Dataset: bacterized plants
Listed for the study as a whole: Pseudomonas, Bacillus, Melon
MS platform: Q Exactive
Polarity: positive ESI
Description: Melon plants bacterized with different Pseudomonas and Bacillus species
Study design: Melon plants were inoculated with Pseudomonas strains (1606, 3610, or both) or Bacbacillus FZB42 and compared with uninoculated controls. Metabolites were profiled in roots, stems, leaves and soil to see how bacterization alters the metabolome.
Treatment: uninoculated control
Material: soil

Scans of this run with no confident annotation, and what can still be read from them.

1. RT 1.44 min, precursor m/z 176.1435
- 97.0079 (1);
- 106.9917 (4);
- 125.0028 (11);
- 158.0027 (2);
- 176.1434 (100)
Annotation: Best ion formula, uncertain: C12H18N+. This ion alone may not settle the call.

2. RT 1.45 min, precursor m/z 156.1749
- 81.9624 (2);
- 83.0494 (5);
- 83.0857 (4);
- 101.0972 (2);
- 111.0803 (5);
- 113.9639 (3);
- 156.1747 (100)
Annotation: Composition C10H22N+; not identified further.

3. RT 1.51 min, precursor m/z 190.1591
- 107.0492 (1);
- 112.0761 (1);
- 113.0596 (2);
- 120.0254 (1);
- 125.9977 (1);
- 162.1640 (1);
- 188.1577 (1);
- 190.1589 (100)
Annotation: Composition C13H20N+; not identified further. This scan alone may not settle the call.

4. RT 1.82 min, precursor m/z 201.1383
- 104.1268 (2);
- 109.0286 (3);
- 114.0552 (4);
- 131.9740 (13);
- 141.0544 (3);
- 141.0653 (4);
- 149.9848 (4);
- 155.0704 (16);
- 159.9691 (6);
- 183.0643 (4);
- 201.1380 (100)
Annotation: Reads as inorganic or metal-containing ion. This scan alone may not settle the call. (p = 0.78)

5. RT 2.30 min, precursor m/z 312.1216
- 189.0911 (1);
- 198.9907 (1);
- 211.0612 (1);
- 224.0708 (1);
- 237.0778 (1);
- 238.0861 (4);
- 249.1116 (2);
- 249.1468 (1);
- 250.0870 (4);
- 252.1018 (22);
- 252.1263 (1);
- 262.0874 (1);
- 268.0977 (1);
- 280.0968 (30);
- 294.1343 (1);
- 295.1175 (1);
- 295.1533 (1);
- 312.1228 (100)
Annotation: Tentative formulas, best first: C18H18NO4+ (74% of fragment height).

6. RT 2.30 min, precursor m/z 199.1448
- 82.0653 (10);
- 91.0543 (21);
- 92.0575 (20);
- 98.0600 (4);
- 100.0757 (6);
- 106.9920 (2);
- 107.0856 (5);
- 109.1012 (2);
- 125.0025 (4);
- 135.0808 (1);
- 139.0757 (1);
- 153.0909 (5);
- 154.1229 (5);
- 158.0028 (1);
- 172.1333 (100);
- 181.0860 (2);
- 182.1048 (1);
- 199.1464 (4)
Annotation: Composition C10H19N2O2+; not identified further. This scan alone may not settle the call. (p = 0.94).
Fragment ions: m/z 82.0653 C5H8N+ loss of C5H11NO2 | m/z 91.0543 C7H7+ loss of C3H12N2O2 | m/z 98.0600 C5H8NO+ loss of C5H11NO | m/z 100.0757 C5H10NO+ loss of C5H9NO | m/z 107.0856 C8H11+ loss of C2H8N2O2 | m/z 153.0909 C9H13O2+ loss of CH6N2 | m/z 154.1229 C9H16NO+ loss of CH3NO | m/z 172.1333 C9H18NO2+ loss of HCN | m/z 199.1464 C10H19N2O2+ precursor

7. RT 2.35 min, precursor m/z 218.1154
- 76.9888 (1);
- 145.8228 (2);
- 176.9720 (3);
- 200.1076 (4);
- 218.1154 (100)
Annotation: Composition C11H17NNaO2+; not identified further. This ion alone may not settle the call.

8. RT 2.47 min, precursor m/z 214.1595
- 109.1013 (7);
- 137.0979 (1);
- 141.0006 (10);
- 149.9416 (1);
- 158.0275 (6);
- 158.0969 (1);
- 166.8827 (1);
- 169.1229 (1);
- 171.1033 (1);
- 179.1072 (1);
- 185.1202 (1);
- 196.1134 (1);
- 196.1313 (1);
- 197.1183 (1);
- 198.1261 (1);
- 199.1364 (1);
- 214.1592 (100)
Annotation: Precursor loses C4H8 to 158.0969. Fragments with one fitting formula: 158.0969 C11H12N+, 109.1013 C8H13+.

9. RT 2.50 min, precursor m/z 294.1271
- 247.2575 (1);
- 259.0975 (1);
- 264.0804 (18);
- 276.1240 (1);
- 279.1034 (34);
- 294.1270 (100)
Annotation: Tentative formulas, best first: C22H16N+ (78% of fragment height).

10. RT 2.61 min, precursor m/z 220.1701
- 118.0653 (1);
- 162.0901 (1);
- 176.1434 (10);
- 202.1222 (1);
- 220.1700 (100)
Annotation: Ion C14H22NO+, likely [M+H]+ of C14H21NO; structure open. (p = 0.80).
Fragment ions: m/z 118.0653 C8H8N+ loss of C6H14O | m/z 176.1434 C12H18N+ loss of C2H4O | m/z 220.1700 C14H22NO+ precursor

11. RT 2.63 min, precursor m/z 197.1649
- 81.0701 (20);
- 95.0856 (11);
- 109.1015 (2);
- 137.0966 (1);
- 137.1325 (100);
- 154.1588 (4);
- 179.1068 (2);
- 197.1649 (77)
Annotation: Ion C11H21N2O+, likely [M+H]+ of C11H20N2O; structure open. (p = 0.86).
Chance of each structure for C11H20N2O [M+H]+: 17% (1,7,7-trimethyl-2-bicyclo[2.2.1]heptanyl)urea, CC1(C)C2CCC1(C)C(NC(N)=O)C2 | 16% (1,3,3-trimethyl-2-bicyclo[2.2.1]heptanyl)urea, CC12CCC(C1)C(C)(C)C2NC(N)=O | 3% (5-isocyanato-1,3,3-trimethylcyclohexyl)methanamine, CC1(C)CC(N=C=O)CC(C)(CN)C1 | 64% not listed
Fragment ions: m/z 81.0701 C6H9+ loss of C5H12N2O | m/z 95.0856 C7H11+ loss of C4H10N2O | m/z 137.1325 C10H17+ loss of CH4N2O | m/z 197.1649 C11H21N2O+ precursor

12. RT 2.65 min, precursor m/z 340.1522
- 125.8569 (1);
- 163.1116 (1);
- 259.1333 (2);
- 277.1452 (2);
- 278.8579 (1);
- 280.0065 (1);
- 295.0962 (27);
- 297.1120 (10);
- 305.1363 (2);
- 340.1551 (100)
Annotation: Best ion formula, uncertain: C20H22NO4+. This scan alone may not settle the call. (p = 0.75).
Fragment ions: m/z 163.1116 C11H15O+ loss of C9H7NO3 | m/z 259.1333 C16H19O3+ loss of C4H3NO | m/z 295.0962 C18H15O4+ loss of C2H7N | m/z 297.1120 C18H17O4+ loss of C2H5N | m/z 340.1551 C20H22NO4+ precursor

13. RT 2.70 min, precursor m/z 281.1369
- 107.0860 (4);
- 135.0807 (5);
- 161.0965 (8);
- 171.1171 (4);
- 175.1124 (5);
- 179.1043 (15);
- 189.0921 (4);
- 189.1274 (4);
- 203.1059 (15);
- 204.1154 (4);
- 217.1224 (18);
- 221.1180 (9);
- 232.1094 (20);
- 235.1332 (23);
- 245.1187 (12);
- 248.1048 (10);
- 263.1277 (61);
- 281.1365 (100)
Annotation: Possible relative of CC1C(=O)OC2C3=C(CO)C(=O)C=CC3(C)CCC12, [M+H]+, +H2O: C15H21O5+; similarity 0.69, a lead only. Tentative formulas, best first: C15H21O5+ (88% of fragment height). If right, neutral C15H20O5, [M+H]+. If C15H21O5+: fragment formulas: 263.1277 C15H19O4+, 235.1332 C14H19O3+, 221.1180 C13H17O3+, 217.1224 C14H17O2+, 203.1059 C13H15O2+, 189.1274 C13H17O+, 189.0921 C12H13O2+, 175.1124 C12H15O+, 171.1171 C13H15+, 161.0965 C11H13O+, 135.0807 C9H11O+, 107.0860 C8H11+.

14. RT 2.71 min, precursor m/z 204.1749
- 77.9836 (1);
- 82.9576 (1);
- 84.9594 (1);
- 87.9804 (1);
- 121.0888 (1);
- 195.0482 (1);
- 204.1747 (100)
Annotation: Best ion formula, uncertain: C14H22N+.

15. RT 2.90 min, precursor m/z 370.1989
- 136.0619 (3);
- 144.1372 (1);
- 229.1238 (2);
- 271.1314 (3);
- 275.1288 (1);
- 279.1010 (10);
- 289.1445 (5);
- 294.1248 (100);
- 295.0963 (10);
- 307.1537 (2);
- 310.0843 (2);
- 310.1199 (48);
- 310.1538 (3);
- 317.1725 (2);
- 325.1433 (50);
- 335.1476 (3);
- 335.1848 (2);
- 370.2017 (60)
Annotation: Ion C22H28NO4+, likely [M]+ of C22H28NO4; structure open. (p = 0.76).
Chance of each structure: 18% COc1cc2ccc3c(CCN(C)C)cc(OC)c(OC)c3c2cc1OC as [M+H]+ | 16% N-Methylglaucine, COc1cc2c(cc1OC)-c1c(OC)c(OC)cc3c1C(C2)[N+](C)(C)CC3 as [M]+ | 13% O,O'-Dimethylmagnoflorine, COc1ccc2c(c1OC)-c1c(OC)c(OC)cc3c1C(C2)[N+](C)(C)CC3 as [M]+ | 53% not listed
Fragment ions: m/z 289.1445 C17H21O4+ loss of C5H7N | m/z 294.1248 C19H18O3+• | m/z 310.1199 C19H18O4+• | m/z 325.1433 C20H21O4+ loss of C2H7N | m/z 370.2017 C22H28NO4+ precursor

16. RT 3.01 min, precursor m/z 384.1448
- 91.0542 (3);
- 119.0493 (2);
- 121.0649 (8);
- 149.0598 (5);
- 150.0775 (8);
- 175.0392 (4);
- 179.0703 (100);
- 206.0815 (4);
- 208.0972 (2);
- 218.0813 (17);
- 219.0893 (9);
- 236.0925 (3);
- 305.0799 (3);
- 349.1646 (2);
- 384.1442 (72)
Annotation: Tentatively Coulteropine, COc1c2c(cc3c1C(=O)Cc1ccc4c(c1CN(C)CC3)OCO4)OCO2 (C21H21NO6, [M+H]+). (p = 0.64).
Chance of each structure for C21H21NO6 [M+H]+: 64% Coulteropine, COc1c2c(cc3c1C(=O)Cc1ccc4c(c1CN(C)CC3)OCO4)OCO2 | 36% not listed
Fragment ions: m/z 121.0649 C8H9O+ | m/z 149.0598 C9H9O2+ | m/z 179.0703 C10H11O3+ | m/z 206.0815 C11H12NO3+ loss of C10H10O3 | m/z 218.0813 C12H12NO3+ loss of C9H10O3 | m/z 384.1442 C21H22NO6+ precursor

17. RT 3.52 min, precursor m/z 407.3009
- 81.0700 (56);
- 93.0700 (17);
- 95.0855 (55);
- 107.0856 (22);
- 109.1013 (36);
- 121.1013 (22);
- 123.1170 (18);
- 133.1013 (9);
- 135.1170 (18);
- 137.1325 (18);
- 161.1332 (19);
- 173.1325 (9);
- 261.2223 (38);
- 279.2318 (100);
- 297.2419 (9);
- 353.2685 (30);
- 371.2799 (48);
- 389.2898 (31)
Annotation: A weak lead: MG 18:0;O3, C21H42O7, [M+H]+. (p = 0.51).
Fragment ions: m/z 81.0700 C6H9+ | m/z 93.0700 C7H9+ | m/z 95.0855 C7H11+ | m/z 107.0856 C8H11+ | m/z 109.1013 C8H13+ | m/z 121.1013 C9H13+ | m/z 123.1170 C9H15+ | m/z 133.1013 C10H13+ | m/z 135.1170 C10H15+ | m/z 137.1325 C10H17+ | m/z 161.1332 C12H17+ | m/z 173.1325 C13H17+ | m/z 261.2223 C18H29O+ loss of C3H14O6 | m/z 279.2318 C18H31O2+ loss of C3H12O5 | m/z 297.2419 C18H33O3+ loss of C3H10O4 | m/z 353.2685 C21H37O4+ loss of 3 H2O | m/z 371.2799 C21H39O5+ loss of 2 H2O | m/z 389.2898 C21H41O6+ loss of H2O

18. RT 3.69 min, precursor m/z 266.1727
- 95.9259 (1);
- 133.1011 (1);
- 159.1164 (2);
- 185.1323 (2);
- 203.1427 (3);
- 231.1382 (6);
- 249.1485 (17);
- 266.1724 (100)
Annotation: Composition C13H25NNaO3+; not identified further. This ion alone may not settle the call.

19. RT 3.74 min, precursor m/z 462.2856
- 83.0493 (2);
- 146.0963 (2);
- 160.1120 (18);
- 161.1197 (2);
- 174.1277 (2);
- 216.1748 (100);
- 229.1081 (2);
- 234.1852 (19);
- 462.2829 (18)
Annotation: Tentative formulas, best first: C26H40NO6+ (100% of fragment height). If right, neutral C26H39NO6, [M+H]+. If C26H40NO6+: assigned ions: 234.1852 C15H24NO+, 216.1748 C15H22N+, 160.1120 C11H14N+.

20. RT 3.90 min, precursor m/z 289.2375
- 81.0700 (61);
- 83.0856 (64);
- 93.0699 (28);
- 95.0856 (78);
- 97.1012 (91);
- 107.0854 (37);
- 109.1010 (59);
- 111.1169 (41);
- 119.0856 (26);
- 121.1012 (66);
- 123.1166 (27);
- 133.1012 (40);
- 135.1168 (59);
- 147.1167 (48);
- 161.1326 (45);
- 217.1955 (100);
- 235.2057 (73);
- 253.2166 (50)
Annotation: Ion C16H33O4+, likely [M+H]+ of C16H32O4; structure open. Class: Fatty Acyls. (p = 0.98).
Chance of each structure for C16H32O4 [M+H]+: 13% 10,16-dihydroxyhexadecanoic acid, O=C(O)CCCCCCCCC(O)CCCCCCO | 5% 9,16-dihydroxy-palmitic acid, O=C(O)CCCCCCCC(O)CCCCCCCO | 3% 11,16-dihydroxyhexadecanoic acid, O=C(O)CCCCCCCCCC(O)CCCCCO | 79% not listed
Fragment ions: m/z 81.0700 C6H9+ | m/z 83.0856 C6H11+ | m/z 93.0699 C7H9+ loss of C9H24O4 | m/z 95.0856 C7H11+ loss of C9H22O4 | m/z 97.1012 C7H13+ loss of C9H20O4 | m/z 107.0854 C8H11+ loss of C8H22O4 | m/z 109.1010 C8H13+ loss of C8H20O4 | m/z 111.1169 C8H15+ loss of C8H18O4 | m/z 119.0856 C9H11+ loss of C7H22O4 | m/z 121.1012 C9H13+ loss of C7H20O4 | m/z 123.1166 C9H15+ loss of C7H18O4 | m/z 133.1012 C10H13+ loss of C6H20O4 | m/z 135.1168 C10H15+ loss of C6H18O4 | m/z 147.1167 C11H15+ loss of C5H18O4 | m/z 217.1955 C16H25+ loss of H8O4 | m/z 235.2057 C16H27O+ loss of 3 H2O | m/z 253.2166 C16H29O2+ loss of 2 H2O

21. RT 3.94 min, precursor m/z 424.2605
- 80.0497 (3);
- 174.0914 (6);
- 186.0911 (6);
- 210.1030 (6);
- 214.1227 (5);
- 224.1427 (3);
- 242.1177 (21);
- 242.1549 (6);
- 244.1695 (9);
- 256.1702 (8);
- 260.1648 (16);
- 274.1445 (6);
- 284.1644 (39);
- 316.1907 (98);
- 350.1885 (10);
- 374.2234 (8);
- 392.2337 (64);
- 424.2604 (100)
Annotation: Ion C25H34N3O3+, likely [M+H]+ of C25H33N3O3; structure open. (p = 0.85).
Fragment ions: m/z 174.0914 C11H12NO+ | m/z 186.0911 C12H12NO+ | m/z 210.1030 C13H12N3+ | m/z 214.1227 C14H16NO+ | m/z 242.1177 C15H16NO2+ loss of C10H18N2O | m/z 242.1549 C16H20NO+ loss of C9H14N2O2 | m/z 244.1695 C16H22NO+ loss of C9H12N2O2 | m/z 256.1702 C17H22NO+ loss of C8H12N2O2 | m/z 260.1648 C16H22NO2+ loss of C9H12N2O | m/z 274.1445 C16H20NO3+ loss of C9H14N2 | m/z 284.1644 C18H22NO2+ loss of C7H12N2O | m/z 316.1907 C19H26NO3+ loss of C6H8N2 | m/z 350.1885 C23H26O3+• | m/z 374.2234 C24H28N3O+ loss of CH6O2 | m/z 392.2337 C24H30N3O2+ loss of CH4O | m/z 424.2604 C25H34N3O3+ precursor

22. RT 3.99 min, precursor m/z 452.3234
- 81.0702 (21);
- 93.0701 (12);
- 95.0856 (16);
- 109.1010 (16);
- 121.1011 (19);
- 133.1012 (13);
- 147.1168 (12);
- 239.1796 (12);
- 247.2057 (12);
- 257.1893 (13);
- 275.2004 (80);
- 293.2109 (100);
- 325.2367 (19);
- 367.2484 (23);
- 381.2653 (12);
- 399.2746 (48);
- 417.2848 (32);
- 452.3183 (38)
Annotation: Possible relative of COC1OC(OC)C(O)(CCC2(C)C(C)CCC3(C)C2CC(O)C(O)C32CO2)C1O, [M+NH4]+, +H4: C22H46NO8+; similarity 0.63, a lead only. Precursor loses H2O + NH3 to 417.2848. Fragments with one fitting formula: 147.1168 C11H15+, 133.1012 C10H13+, 121.1011 C9H13+, 109.1010 C8H13+, 95.0856 C7H11+, 93.0701 C7H9+, 81.0702 C6H9+.

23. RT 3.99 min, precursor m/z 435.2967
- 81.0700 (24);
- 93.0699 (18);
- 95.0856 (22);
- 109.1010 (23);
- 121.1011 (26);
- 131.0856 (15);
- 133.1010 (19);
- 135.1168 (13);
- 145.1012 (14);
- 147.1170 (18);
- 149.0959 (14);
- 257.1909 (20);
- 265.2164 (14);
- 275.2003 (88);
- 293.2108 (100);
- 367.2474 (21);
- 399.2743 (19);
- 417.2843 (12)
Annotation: Tentative formulas, best first: C23H39N4O4+ (100% of fragment height). If right, neutral C23H38N4O4, [M+H]+. If C23H39N4O4+: peaks explained: 417.2843 C23H37N4O3+, 399.2743 C23H35N4O2+, 293.2108 C18H29O3+, 275.2003 C18H27O2+, 265.2164 C17H29O2+, 257.1909 C18H25O+, 149.0959 C10H13O+, 147.1170 C11H15+, 145.1012 C11H13+, 135.1168 C10H15+, 133.1010 C10H13+, 131.0856 C10H11+, 121.1011 C9H13+, 109.1010 C8H13+, 95.0856 C7H11+, 93.0699 C7H9+, 81.0700 C6H9+. Precursor loses H2O to 417.2843, 2 H2O to 399.2743.

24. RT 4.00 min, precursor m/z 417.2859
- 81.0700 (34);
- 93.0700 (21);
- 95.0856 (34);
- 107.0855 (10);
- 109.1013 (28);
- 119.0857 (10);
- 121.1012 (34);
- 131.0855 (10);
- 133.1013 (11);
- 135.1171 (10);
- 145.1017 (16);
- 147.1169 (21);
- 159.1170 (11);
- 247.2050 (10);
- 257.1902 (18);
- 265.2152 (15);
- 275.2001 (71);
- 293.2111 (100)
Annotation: Tentative formulas, best first: C23H37N4O3+ (100% of fragment height). Fragments with one fitting formula: 159.1170 C12H15+, 147.1169 C11H15+, 145.1017 C11H13+, 135.1171 C10H15+, 133.1013 C10H13+, 131.0855 C10H11+, 121.1012 C9H13+, 119.0857 C9H11+, 109.1013 C8H13+, 107.0855 C8H11+, 95.0856 C7H11+, 93.0700 C7H9+, 81.0700 C6H9+.

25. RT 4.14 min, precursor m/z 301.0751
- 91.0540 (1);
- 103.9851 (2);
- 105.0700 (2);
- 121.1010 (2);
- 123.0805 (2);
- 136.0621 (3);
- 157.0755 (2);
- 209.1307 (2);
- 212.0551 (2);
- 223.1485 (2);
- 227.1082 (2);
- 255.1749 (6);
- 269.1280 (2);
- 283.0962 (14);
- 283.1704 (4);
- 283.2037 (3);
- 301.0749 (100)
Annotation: Fragments with one fitting formula: 157.0755 C10H9N2+, 121.1010 C9H13+, 105.0700 C8H9+, 91.0540 C7H7+.
